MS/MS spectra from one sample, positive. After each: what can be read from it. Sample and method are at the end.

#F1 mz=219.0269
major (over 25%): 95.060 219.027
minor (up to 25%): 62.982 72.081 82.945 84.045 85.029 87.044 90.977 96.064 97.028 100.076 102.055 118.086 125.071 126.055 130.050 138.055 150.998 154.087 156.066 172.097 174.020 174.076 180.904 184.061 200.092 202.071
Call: Best ion formula, uncertain: C6H12KO6+. This scan alone may not settle the call. Eluted at 0.3 min.

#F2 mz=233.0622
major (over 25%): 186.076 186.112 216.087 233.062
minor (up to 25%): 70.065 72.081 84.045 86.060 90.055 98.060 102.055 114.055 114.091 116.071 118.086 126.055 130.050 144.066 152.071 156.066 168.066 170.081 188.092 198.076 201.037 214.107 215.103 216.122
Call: Losses from the precursor: CH4O to 201.037. Eluted at 0.3 min.

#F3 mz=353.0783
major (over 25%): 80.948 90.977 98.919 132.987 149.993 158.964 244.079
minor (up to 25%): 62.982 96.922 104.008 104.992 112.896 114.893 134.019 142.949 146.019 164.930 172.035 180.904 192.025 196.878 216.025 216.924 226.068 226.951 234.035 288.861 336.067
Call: Best ion formula, uncertain: C18H18KO5+. This ion alone may not settle the call. Some main peaks are unassigned, so the spectrum may be mixed. Eluted at 0.2 min.

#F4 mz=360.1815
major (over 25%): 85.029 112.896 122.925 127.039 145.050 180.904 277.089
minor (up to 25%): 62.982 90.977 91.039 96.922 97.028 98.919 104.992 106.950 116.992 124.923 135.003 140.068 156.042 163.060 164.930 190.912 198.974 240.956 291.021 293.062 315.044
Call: Ion formula C20H26NO5+; adduct and structure open. This scan alone may not settle the call. Some main peaks are unassigned, so the spectrum may be mixed. Eluted at 0.2 min.

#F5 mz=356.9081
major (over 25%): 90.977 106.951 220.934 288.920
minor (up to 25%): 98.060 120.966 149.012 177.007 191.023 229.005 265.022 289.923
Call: Likely inorganic or metal-containing ion. Eluted at 0.2 min.

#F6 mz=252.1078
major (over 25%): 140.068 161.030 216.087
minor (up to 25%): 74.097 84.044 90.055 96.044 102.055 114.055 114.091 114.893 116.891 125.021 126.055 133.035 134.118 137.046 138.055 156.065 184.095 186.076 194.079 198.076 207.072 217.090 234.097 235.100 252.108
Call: Likely formula C9H17NO7 ([M+H]+, ion C9H18NO7+). Eluted at 0.3 min.

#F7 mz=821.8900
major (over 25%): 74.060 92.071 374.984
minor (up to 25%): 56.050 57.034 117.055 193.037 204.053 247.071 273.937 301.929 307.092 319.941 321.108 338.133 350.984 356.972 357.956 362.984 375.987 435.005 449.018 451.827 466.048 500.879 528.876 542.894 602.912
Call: By mass alone: 117.055 C5H9O3+, 92.071 C3H10NO2+, 74.060 C3H8NO+, 57.034 C3H5O+, 56.050 C3H6N+. Eluted at 0.3 min.

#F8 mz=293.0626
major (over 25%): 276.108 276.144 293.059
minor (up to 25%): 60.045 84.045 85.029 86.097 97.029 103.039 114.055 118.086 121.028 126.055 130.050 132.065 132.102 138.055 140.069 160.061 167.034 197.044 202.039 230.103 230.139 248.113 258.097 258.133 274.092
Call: By mass alone: 132.065 C5H10NO3+, 130.050 C5H8NO3+, 103.039 C4H7O3+, 86.097 C5H12N+, 85.029 C4H5O2+, 84.045 C4H6NO+, 60.045 C2H6NO+. Eluted at 0.3 min.

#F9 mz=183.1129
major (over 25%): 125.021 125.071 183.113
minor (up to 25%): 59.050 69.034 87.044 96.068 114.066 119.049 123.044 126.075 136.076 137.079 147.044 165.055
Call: Likely formula C9H14N2O2 ([M+H]+, ion C9H15N2O2+). Eluted at 0.3 min.
Peak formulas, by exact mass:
- 183.113 C9H15N2O2+ (precursor)
- 136.076 C8H10NO+ (CH5NO lost)
- 125.071 C6H9N2O+ (C3H6O lost)
- 123.044 C7H7O2+ (C2H8N2 lost)
- 119.049 C8H7O+ (CH8N2O lost)
- 69.034 C4H5O+
- 59.050 C3H7O+

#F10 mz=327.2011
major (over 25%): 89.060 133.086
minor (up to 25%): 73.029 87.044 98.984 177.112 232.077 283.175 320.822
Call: Tentatively heptaethylene glycol, OCCOCCOCCOCCOCCOCCOCCO (C14H30O8, [M+H]+). Eluted at 0.2 min.
Candidates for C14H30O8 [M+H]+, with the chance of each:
- heptaethylene glycol, OCCOCCOCCOCCOCCOCCOCCO (59%)
- not listed (41%)
Peak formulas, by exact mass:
- 283.175 C12H27O7+ (C2H4O lost)
- 177.112 C8H17O4+
- 89.060 C4H9O2+
- 87.044 C4H7O2+
- 73.029 C3H5O2+

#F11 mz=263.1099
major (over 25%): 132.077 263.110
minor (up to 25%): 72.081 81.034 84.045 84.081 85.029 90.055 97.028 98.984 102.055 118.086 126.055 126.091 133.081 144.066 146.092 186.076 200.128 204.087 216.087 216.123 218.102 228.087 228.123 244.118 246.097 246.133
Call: By mass alone: 118.086 C5H12NO2+, 90.055 C3H8NO2+. Eluted at 0.3 min.

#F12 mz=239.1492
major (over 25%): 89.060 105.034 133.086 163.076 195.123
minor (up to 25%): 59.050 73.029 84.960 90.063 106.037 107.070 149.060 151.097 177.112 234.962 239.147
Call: [M+H]+ of C10H22O6; probably pentaethylene glycol, OCCOCCOCCOCCOCCO or a near isomer. Class: Organooxygen compounds. Eluted at 0.2 min.
Candidates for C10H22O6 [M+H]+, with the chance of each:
- pentaethylene glycol, OCCOCCOCCOCCOCCO (45%)
- not listed (55%)
Peak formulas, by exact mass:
- 239.147 C10H23O6+ (precursor)
- 195.123 C8H19O5+ (C2H4O lost)
- 107.070 C4H11O3+
- 105.034 C7H5O+
- 89.060 C4H9O2+
- 73.029 C3H5O2+
- 59.050 C3H7O+

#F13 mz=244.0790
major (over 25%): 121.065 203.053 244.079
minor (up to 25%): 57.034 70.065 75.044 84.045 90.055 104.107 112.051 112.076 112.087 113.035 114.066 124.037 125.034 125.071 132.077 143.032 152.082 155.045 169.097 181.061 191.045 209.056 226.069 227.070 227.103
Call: Likely formula C8H15NO6 ([M+Na]+, ion C8H15NNaO6+). This scan alone may not settle the call. Eluted at 0.3 min.
Candidates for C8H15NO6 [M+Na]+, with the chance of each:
- N-acetylglucosamine, CC(=O)NC1C(O)OC(CO)C(O)C1O (5%)
- N#CCC(O)C(O)C(O)C(O)C(O)CO (in silico) (4%)
- N-Acetyl-D-Mannosamine, CC(=O)NC(C=O)C(O)C(O)C(O)CO (4%)
- 2-ethanimidoyl-6-(hydroxymethyl)oxane-2,3,4,5-tetrol, CC(=N)C1(O)OC(CO)C(O)C(O)C1O (3%)
- not listed (84%)
Peak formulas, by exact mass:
- 244.079 C8H15NNaO6+ (precursor)
- 226.069 C8H13NNaO5+ (H2O lost)
- 203.053 C6H12NaO6+ (C2H3N lost)
- 143.032 C4H8NaO4+
- 124.037 C4H7NNaO2+
- 121.065 C8H9O+
- 112.076 C6H10NO+
- 104.107 C5H14NO+
- 90.055 C3H8NO2+
- 84.045 C4H6NO+
- 75.044 C3H7O2+
- 70.065 C4H8N+
- 57.034 C3H5O+

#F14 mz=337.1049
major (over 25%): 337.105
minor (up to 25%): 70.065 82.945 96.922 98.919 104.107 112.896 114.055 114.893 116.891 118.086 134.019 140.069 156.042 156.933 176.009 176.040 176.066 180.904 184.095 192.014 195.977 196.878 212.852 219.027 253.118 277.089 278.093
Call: By mass alone: 118.086 C5H12NO2+, 114.055 C5H8NO2+, 104.107 C5H14NO+, 70.065 C4H8N+. Eluted at 0.3 min.

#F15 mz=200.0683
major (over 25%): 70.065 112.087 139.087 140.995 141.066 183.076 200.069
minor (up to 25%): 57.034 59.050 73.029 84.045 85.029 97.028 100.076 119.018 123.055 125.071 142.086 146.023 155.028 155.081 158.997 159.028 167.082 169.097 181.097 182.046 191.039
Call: Best ion formula, uncertain: C7H15KNO3+. This ion alone may not settle the call. Eluted at 0.3 min.

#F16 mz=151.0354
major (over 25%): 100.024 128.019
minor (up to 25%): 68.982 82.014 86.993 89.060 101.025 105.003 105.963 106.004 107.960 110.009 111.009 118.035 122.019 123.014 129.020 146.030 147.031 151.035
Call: Likely magnesium adduct ion: MgC5H7N2O2+. Eluted at 0.2 min.

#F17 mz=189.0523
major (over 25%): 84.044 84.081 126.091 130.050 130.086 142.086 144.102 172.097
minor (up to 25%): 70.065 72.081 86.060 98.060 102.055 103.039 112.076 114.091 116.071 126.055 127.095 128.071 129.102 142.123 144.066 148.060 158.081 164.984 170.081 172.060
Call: By mass alone: 130.050 C5H8NO3+, 103.039 C4H7O3+, 102.055 C4H8NO2+, 86.060 C4H8NO+, 84.081 C5H10N+, 84.044 C4H6NO+, 72.081 C4H10N+, 70.065 C4H8N+. Eluted at 0.3 min.

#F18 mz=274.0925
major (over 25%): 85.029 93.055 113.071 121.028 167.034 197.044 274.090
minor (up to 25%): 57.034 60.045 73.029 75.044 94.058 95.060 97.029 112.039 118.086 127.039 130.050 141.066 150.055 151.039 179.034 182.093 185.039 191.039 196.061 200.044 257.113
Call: Best ion formula, uncertain: C11H16NO7+. Eluted at 0.3 min.
Candidates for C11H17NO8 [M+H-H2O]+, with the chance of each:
- 5-N-Acetyl-2-deoxy-2,3-didehydro-neuraminic acid, CC(=O)NC1C(O)C=C(C(=O)O)OC1C(O)C(O)CO (30%)
- not listed (70%)
Peak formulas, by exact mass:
- 274.090 C11H16NO7+ (precursor)
- 197.044 C9H9O5+ (C2H7NO2 lost)
- 196.061 C9H10NO4+ (C2H6O3 lost)
- 182.093 C10H14O3+•
- 179.034 C9H7O4+ (C2H9NO3 lost)
- 167.034 C8H7O4+
- 151.039 C8H7O3+
- 150.055 C8H8NO2+
- 130.050 C5H8NO3+
- 127.039 C6H7O3+
- 121.028 C7H5O2+
- 118.086 C5H12NO2+
- 112.039 C5H6NO2+
- 97.029 C5H5O2+
- 93.055 C3H9O3+
- 85.029 C4H5O2+
- 75.044 C3H7O2+
- 73.029 C3H5O2+
- 60.045 C2H6NO+
- 57.034 C3H5O+

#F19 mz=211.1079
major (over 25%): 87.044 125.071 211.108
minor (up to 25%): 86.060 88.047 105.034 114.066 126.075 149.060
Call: Likely formula C10H14N2O3 ([M+H]+, ion C10H15N2O3+). Eluted at 0.3 min.
Peak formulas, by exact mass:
- 211.108 C10H15N2O3+ (precursor)
- 149.060 C9H9O2+ (CH6N2O lost)
- 125.071 C6H9N2O+ (C4H6O2 lost)
- 105.034 C7H5O+
- 87.044 C4H7O2+
- 86.060 C4H8NO+

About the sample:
Species: Homo sapiens
MS platform: Q Exactive
Sample: material: feces; extract: ethanol-water (9:1); time: day 7; method: C18 reverse phase, positive ESI, Q Exactive
MassIVE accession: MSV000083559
